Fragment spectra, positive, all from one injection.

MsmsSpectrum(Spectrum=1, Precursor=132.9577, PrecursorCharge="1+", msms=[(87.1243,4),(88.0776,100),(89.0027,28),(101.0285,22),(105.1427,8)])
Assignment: Reads as inorganic or metal-containing ion. This scan alone may not settle the call. RT = 9.7 min

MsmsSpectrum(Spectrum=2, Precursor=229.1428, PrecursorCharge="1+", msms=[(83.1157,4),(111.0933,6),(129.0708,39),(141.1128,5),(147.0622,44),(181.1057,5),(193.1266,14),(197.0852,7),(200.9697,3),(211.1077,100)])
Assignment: Tentative composition C12H21O4+. This scan alone may not settle the call. Much of the strong signal is not assigned to this ion. RT = 9.7 min

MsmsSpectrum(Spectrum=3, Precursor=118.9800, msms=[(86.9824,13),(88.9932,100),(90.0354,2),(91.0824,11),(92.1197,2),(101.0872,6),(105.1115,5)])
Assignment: Reads as inorganic or metal-containing ion. This scan alone may not settle the call. RT = 9.8 min

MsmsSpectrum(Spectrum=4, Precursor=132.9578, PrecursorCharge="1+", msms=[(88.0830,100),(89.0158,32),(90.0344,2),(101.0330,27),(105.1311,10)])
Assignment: Reads as inorganic or metal-containing ion. This scan alone may not settle the call. RT = 9.8 min

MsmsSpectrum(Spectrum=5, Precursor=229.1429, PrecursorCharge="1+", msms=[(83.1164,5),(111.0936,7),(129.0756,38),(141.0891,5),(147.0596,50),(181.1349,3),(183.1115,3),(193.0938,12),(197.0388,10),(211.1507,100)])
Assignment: The ion is C12H21O4+. This scan alone may not settle the call. Much of the strong signal is not assigned to this ion. RT = 9.8 min

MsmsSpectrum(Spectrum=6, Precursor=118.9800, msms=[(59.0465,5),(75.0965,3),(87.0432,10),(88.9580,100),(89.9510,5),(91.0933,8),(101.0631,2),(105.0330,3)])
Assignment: Reads as inorganic or metal-containing ion. This scan alone may not settle the call. RT = 9.8 min

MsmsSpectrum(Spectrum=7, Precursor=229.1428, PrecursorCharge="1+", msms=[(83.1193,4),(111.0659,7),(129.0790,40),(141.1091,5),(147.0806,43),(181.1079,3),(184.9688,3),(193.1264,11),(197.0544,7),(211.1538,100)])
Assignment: The ion is C12H21O4+. This scan alone may not settle the call. Much of the strong signal is not assigned to this ion. RT = 9.8 min

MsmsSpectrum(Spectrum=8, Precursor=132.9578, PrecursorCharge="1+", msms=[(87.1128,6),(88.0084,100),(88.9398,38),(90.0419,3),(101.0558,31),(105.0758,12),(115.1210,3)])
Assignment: Reads as inorganic or metal-containing ion. This scan alone may not settle the call. RT = 9.8 min

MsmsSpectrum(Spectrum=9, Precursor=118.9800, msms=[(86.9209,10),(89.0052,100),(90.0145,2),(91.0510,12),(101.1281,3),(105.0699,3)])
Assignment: Reads as inorganic or metal-containing ion. This scan alone may not settle the call. RT = 9.8 min

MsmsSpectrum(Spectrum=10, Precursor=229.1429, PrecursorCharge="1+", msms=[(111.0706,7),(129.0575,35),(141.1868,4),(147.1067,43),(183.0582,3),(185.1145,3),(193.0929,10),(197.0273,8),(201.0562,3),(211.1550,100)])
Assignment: Tentative composition C12H21O4+. This scan alone may not settle the call. Much of the strong signal is not assigned to this ion. RT = 9.8 min

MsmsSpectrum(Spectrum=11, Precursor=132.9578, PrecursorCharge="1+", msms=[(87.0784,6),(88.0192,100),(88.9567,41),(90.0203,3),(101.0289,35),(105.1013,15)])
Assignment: Reads as inorganic or metal-containing ion. This scan alone may not settle the call. RT = 9.8 min

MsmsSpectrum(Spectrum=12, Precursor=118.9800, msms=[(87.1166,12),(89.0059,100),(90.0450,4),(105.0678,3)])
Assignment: Reads as inorganic or metal-containing ion. This scan alone may not settle the call. RT = 9.8 min

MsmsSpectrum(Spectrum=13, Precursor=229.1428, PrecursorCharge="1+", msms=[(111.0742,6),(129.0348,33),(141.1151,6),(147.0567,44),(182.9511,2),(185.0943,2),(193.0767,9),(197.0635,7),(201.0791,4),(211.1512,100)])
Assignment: The ion is C12H21O4+. This scan alone may not settle the call. Much of the strong signal is not assigned to this ion. RT = 9.8 min

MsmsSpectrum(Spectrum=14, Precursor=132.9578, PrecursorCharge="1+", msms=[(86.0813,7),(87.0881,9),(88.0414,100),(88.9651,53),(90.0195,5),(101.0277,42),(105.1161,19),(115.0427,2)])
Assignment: Reads as inorganic or metal-containing ion. This scan alone may not settle the call. RT = 9.8 min

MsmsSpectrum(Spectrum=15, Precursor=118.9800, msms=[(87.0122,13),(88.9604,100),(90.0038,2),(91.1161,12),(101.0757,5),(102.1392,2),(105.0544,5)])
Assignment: Reads as inorganic or metal-containing ion. This scan alone may not settle the call. RT = 9.8 min

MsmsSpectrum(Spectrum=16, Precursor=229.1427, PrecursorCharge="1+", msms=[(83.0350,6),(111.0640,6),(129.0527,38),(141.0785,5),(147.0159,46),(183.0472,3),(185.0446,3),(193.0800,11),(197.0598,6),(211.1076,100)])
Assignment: Tentative composition C12H21O4+. This scan alone may not settle the call. Much of the strong signal is not assigned to this ion. RT = 9.8 min

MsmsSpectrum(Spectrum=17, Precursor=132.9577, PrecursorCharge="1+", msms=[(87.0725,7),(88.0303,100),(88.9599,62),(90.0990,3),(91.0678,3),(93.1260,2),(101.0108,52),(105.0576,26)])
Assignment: Reads as inorganic or metal-containing ion. This scan alone may not settle the call. RT = 9.8 min

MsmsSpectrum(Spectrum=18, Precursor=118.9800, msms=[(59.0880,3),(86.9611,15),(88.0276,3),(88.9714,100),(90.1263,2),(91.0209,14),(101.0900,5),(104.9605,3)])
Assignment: Reads as inorganic or metal-containing ion. This scan alone may not settle the call. RT = 9.8 min

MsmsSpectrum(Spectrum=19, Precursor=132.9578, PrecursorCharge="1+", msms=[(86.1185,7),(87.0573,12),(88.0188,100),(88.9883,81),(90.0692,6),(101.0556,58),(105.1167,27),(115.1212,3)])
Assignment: Reads as inorganic or metal-containing ion. This scan alone may not settle the call. RT = 9.8 min

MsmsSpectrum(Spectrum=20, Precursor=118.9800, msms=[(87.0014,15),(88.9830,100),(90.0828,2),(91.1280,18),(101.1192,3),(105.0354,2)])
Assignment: Reads as inorganic or metal-containing ion. This scan alone may not settle the call. RT = 9.9 min

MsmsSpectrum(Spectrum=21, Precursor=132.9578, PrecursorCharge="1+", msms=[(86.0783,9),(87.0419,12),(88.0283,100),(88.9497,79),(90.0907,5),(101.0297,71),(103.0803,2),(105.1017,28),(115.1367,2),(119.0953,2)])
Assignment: Reads as inorganic or metal-containing ion. This scan alone may not settle the call. RT = 9.9 min

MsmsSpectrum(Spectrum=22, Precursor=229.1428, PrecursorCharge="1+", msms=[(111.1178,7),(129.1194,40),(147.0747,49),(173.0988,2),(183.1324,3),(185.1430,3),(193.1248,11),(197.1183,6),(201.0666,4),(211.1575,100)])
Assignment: Tentative composition C12H21O4+. This scan alone may not settle the call. Much of the strong signal is not assigned to this ion. RT = 9.9 min

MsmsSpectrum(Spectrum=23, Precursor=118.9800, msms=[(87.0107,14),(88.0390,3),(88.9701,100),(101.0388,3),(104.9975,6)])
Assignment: Reads as inorganic or metal-containing ion. This scan alone may not settle the call. RT = 9.9 min

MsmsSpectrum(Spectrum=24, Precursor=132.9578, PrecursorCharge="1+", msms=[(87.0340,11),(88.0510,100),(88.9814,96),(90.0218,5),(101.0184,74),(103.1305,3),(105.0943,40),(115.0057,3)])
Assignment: Reads as inorganic or metal-containing ion. This scan alone may not settle the call. RT = 9.9 min

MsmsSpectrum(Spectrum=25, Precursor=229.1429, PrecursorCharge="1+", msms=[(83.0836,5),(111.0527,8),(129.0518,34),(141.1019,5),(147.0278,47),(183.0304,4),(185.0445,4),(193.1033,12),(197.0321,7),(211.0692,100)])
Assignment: Tentative composition C12H21O4+. This scan alone may not settle the call. Much of the strong signal is not assigned to this ion. RT = 9.9 min

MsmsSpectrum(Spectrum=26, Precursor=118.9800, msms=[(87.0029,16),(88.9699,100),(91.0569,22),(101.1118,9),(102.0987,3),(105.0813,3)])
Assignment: Reads as inorganic or metal-containing ion. RT = 9.9 min

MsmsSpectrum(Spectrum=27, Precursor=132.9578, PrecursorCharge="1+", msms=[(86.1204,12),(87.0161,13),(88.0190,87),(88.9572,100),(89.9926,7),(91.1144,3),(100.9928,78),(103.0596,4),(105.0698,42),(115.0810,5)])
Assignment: Reads as inorganic or metal-containing ion. This scan alone may not settle the call. RT = 9.9 min

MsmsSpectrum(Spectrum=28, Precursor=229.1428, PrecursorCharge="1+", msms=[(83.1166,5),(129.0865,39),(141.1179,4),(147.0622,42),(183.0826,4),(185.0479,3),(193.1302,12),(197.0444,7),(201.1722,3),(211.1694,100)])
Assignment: Tentative composition C12H21O4+. This scan alone may not settle the call. Much of the strong signal is not assigned to this ion. RT = 9.9 min

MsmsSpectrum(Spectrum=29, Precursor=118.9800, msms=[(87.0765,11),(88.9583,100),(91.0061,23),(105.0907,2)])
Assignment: Reads as inorganic or metal-containing ion. This scan alone may not settle the call. RT = 9.9 min

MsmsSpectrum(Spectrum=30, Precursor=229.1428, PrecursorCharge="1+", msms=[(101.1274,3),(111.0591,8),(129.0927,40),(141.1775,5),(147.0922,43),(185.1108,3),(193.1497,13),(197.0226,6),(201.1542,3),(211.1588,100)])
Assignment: Tentative composition C12H21O4+. This scan alone may not settle the call. Much of the strong signal is not assigned to this ion. RT = 9.9 min

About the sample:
Sample origin: Homo sapiens
Acquired on: LTQ Orbitrap Velos (Thermo Scientific)
Study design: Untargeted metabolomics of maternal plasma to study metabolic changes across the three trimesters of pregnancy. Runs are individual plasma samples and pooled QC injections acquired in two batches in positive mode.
Run details: material: maternal plasma
Data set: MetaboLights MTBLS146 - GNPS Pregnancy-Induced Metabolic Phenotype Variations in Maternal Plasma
